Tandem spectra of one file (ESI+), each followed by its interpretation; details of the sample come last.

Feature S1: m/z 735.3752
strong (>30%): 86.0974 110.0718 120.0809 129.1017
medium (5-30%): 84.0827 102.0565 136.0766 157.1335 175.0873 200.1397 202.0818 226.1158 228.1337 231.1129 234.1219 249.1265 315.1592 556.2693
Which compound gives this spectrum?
By mass alone: 136.0766 C8H10NO+, 120.0809 C8H10N+, 86.0974 C5H12N+. No formula scored well. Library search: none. Observed at 4.8 min.

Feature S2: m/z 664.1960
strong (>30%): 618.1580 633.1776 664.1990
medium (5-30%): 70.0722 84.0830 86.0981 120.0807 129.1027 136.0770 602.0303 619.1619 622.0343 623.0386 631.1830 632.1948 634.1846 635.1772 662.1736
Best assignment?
Losses from the precursor: CH2O to 634.1846, C2H6O to 618.1580. By mass alone: 120.0807 C8H10N+. No formula scored well. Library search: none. Observed at 4.8 min.

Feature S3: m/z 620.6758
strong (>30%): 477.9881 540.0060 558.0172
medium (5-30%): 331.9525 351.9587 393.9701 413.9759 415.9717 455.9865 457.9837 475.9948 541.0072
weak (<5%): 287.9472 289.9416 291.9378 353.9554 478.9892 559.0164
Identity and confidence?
Reads as inorganic or metal-containing ion. Observed at 4.3 min.

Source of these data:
Sample origin: Mus musculus
MS platform: impact
Preparation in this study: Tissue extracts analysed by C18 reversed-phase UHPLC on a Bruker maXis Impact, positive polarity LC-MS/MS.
Method: C18 RP-UHPLC positive maXis Impact
Material: vagina
Tags: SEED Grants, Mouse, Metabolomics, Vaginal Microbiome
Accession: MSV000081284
